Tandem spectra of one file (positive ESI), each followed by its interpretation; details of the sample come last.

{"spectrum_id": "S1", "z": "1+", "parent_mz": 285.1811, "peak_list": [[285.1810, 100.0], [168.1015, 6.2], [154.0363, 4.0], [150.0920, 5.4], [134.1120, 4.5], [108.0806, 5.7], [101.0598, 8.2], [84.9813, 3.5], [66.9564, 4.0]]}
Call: Likely formula C14H24N2O4 ([M+H]+, ion C14H25N2O4+). This scan alone may not settle the call. Estimated probability 0.78. RT = 2.3 min.
Annotated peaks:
  101.0598: C5H9O2+
  108.0806: C7H10N+
  150.0920: C9H12NO+
  168.1015: C9H14NO2+
  285.1810: C14H25N2O4+ precursor

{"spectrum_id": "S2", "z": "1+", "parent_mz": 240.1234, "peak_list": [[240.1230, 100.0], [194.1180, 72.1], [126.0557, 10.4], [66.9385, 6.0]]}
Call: Likely formula C12H17NO4 ([M+H]+, ion C12H18NO4+). Class: Carboxylic acids and derivatives. Estimated probability 0.81. RT = 2.4 min.
Annotated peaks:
  126.0557: C6H8NO2+
  194.1180: C11H16NO2+ (loss of CH2O2)
  240.1230: C12H18NO4+ precursor
Chance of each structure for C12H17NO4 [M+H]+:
  CCC(C(=O)O)N1C(=O)C2CCCCC2C1=O, p=0.35
  something else, p=0.65

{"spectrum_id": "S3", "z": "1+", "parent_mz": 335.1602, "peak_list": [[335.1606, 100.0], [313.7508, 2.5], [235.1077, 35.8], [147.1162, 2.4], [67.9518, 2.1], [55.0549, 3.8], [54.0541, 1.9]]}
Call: Likely formula C17H22N2O5 ([M+H]+, ion C17H23N2O5+). This scan alone may not settle the call. Estimated probability 0.77. RT = 2.4 min.
Annotated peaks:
  55.0549: C4H7+
  147.1162: C11H15+
  235.1077: C12H15N2O3+
  335.1606: C17H23N2O5+ precursor

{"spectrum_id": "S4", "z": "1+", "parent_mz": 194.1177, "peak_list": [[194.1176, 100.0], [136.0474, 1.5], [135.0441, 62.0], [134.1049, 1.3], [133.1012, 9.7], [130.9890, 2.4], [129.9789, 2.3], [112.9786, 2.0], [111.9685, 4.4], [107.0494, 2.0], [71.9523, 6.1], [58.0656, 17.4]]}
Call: Tentatively (4-carboxyphenyl)methyl-trimethylazanium, C[N+](C)(C)Cc1ccc(C(=O)O)cc1 or a related isomer (C11H16NO2, [M]+). Estimated probability 0.52. RT = 2.4 min.
Annotated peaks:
  58.0656: C3H8N+
  133.1012: C10H13+ (loss of CH3NO2)
  135.0441: C8H7O2+ (loss of C3H9N)
  194.1176: C11H16NO2+ precursor
Chance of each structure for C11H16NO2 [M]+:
  (4-carboxyphenyl)methyl-trimethylazanium, C[N+](C)(C)Cc1ccc(C(=O)O)cc1, p=0.34
  (3-carboxyphenyl)methyl-trimethylazanium, C[N+](C)(C)Cc1cccc(C(=O)O)c1, p=0.06
  something else, p=0.60

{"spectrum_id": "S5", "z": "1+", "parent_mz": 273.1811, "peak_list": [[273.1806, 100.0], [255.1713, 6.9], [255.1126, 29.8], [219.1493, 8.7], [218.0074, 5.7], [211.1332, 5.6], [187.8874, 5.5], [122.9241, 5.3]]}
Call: Best ion formula, uncertain: C13H25N2O4+. This scan alone may not settle the call. RT = 2.4 min

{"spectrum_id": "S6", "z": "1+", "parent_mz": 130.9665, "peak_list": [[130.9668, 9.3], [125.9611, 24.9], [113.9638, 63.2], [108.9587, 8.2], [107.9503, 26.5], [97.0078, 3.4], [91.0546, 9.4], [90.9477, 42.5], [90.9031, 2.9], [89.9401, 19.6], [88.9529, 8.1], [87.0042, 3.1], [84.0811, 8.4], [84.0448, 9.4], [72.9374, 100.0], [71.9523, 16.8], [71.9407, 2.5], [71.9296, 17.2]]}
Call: Reads as inorganic or metal-containing ion. Estimated probability 0.80. RT = 2.4 min

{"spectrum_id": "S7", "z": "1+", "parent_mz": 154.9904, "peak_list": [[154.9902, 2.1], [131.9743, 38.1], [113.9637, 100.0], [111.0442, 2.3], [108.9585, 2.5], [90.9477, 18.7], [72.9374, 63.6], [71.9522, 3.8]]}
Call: Reads as inorganic or metal-containing ion. Estimated probability 0.80. RT = 2.5 min

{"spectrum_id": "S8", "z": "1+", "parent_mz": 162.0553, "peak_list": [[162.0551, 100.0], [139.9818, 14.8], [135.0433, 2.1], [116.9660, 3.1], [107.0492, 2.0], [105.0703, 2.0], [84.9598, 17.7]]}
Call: Best ion formula, uncertain: C9H8NO2+. RT = 2.5 min

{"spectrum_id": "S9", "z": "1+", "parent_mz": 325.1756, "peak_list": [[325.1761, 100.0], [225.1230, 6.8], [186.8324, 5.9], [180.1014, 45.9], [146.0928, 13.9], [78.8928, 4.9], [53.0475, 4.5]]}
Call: Best ion formula, uncertain: C16H25N2O5+. This scan alone may not settle the call. Estimated probability 0.77. RT = 2.5 min.
Annotated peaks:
  180.1014: C10H14NO2+
  225.1230: C11H17N2O3+
  325.1761: C16H25N2O5+ precursor

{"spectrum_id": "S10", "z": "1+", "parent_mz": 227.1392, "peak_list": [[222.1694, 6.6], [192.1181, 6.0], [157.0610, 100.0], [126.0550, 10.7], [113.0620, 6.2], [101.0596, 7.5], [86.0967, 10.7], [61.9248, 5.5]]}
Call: Likely formula C11H18N2O3 ([M+H]+, ion C11H19N2O3+). Estimated probability 0.80. RT = 2.5 min.
Annotated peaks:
  86.0967: C5H12N+
  101.0596: C5H9O2+
  126.0550: C6H8NO2+
  157.0610: C6H9N2O3+ (loss of C5H10)
Chance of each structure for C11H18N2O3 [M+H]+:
  Amobarbital, CCC1(CCC(C)C)C(=O)N=C(O)NC1=O, p=0.14
  something else, p=0.86

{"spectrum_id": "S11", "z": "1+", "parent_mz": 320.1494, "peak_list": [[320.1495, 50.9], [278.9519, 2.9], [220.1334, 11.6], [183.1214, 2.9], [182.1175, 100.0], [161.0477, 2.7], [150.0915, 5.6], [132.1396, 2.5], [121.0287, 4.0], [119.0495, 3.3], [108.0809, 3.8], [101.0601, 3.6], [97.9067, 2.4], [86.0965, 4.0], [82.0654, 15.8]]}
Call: Tentatively COC(=O)C1C(OC(=O)c2cccc(O)c2)CC2CCC1N2C or a related isomer (C17H21NO5, [M+H]+). Class: Benzene and substituted derivatives. Estimated probability 0.51. RT = 2.5 min.
Annotated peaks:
  82.0654: C5H8N+
  150.0915: C9H12NO+
  182.1175: C10H16NO2+
  220.1334: C13H18NO2+
  320.1495: C17H22NO5+ precursor
Chance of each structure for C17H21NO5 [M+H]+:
  COC(=O)C1C(OC(=O)c2cccc(O)c2)CC2CCC1N2C, p=0.33
  COC(=O)C1C(OC(=O)c2ccc(O)cc2)CC2CCC1N2C, p=0.26
  something else, p=0.41

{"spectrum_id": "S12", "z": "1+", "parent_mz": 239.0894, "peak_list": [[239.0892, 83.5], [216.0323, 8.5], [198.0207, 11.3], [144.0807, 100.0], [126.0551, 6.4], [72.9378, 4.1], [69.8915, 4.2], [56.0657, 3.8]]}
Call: Fragments with one fitting formula: 144.0807 C10H10N+. RT = 2.6 min

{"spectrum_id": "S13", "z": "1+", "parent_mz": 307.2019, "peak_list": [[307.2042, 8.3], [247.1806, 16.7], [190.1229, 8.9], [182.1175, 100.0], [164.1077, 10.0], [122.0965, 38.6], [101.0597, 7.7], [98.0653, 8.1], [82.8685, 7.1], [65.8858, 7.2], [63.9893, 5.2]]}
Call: Best ion formula, uncertain: C17H27N2O3+. Estimated probability 0.51. RT = 2.6 min.
Annotated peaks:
  101.0597: C5H9O2+
  122.0965: C8H12N+
  164.1077: C10H14NO+
  182.1175: C10H16NO2+
  190.1229: C12H16NO+
  247.1806: C15H23N2O+ (loss of C2H4O2)
  307.2042: C17H27N2O3+ precursor

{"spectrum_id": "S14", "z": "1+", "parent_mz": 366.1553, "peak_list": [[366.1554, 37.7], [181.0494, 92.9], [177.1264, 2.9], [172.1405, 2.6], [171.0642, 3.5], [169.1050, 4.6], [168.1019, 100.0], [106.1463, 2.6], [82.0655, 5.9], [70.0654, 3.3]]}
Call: Best ion formula, uncertain: C18H24NO7+. This scan alone may not settle the call. Estimated probability 0.75. RT = 2.6 min.
Annotated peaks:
  82.0655: C5H8N+
  168.1019: C9H14NO2+
  181.0494: C9H9O4+
  366.1554: C18H24NO7+ precursor

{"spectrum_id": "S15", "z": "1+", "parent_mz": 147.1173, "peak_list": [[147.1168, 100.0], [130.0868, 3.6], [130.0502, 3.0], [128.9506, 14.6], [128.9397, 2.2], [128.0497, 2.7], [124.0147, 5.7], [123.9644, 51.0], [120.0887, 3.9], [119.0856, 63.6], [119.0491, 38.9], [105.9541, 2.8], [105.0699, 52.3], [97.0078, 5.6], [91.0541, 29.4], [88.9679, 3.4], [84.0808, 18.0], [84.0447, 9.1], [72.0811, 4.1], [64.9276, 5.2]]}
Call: Neutral losses: C2H4 to 119.0856, C3H6 to 105.0699, C4H8 to 91.0541. Fragments with one fitting formula: 119.0856 C9H11+, 105.0699 C8H9+, 91.0541 C7H7+. Often a marker: 91.0541 (benzyl or tropylium); isomers are possible. RT = 2.6 min

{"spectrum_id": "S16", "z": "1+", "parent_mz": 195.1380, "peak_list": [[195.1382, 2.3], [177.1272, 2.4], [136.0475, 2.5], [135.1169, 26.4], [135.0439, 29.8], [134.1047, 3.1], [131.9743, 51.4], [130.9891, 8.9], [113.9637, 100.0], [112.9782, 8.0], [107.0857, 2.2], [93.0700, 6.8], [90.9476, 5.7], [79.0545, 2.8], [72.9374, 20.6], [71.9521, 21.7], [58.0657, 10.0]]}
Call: Likely formula C12H18O2 ([M+H]+, ion C12H19O2+). Much of the strong signal is not assigned to this ion. RT = 2.7 min

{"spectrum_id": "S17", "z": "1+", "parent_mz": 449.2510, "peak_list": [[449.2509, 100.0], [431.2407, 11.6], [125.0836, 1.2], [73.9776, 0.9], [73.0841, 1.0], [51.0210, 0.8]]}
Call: Best ion formula, uncertain: C23H38NaO7+. Estimated probability 0.81. RT = 2.7 min.
Annotated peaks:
  431.2407: C23H36NaO6+ (loss of H2O)
  449.2509: C23H38NaO7+ precursor

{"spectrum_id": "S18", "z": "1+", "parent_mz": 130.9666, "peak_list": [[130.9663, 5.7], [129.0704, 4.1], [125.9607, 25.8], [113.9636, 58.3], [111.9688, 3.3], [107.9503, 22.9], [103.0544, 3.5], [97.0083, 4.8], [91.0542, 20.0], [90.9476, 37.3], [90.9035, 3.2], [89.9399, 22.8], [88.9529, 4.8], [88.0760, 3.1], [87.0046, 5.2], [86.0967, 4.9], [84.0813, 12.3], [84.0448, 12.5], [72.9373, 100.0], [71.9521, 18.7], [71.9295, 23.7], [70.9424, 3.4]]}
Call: Reads as inorganic or metal-containing ion. Estimated probability 0.80. RT = 2.8 min

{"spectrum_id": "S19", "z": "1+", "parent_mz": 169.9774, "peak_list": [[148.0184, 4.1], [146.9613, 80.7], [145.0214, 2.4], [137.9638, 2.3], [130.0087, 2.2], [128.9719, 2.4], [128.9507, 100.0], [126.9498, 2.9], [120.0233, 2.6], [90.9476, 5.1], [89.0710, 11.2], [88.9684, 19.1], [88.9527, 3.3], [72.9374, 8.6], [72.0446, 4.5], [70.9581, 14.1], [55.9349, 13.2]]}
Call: Reads as inorganic or metal-containing ion. Estimated probability 0.80. RT = 2.8 min

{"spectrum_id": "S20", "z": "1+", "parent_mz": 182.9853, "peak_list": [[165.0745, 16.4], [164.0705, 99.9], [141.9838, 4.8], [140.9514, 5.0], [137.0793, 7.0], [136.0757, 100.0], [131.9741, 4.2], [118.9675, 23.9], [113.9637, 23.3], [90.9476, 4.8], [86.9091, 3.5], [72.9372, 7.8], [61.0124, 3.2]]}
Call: Reads as inorganic or metal-containing ion. This scan alone may not settle the call. Estimated probability 0.78. RT = 2.8 min

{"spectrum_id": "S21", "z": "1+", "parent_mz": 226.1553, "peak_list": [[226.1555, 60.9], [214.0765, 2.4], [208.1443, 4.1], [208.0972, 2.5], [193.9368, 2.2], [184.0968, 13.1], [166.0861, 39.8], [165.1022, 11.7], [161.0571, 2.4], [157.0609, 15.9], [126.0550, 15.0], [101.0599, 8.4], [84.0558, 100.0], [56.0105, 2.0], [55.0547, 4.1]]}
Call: Candidate ion formulas, none certain: C11H20N3O2+, score 0.87. Under C11H20N3O2+: fragments: 208.1443 C11H18N3O+, 166.0861 C9H12NO2+, 165.1022 C9H13N2O+, 126.0550 C6H8NO2+, 101.0599 C5H9O2+, 84.0558 C3H6N3+, 55.0547 C4H7+. RT = 2.8 min

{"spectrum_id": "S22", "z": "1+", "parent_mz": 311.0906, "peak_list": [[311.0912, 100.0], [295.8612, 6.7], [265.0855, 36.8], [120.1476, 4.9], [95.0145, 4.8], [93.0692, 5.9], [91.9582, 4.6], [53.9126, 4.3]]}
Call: Best ion formula, uncertain: C18H15O5+. Estimated probability 0.65. RT = 2.8 min.
Annotated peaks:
  93.0692: C7H9+
  265.0855: C17H13O3+ (loss of CH2O2)
  311.0912: C18H15O5+ precursor

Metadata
Organism or sample type: Rattus norvegicus
MS platform: Q Exactive
Study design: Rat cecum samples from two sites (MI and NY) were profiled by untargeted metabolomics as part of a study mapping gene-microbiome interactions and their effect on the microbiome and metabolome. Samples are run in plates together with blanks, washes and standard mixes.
Extract: 50% MeOH
Material: cecum
Method: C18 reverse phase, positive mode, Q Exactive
Setting: site MI
Title: CMI - SEED - Cecum Metabolomics
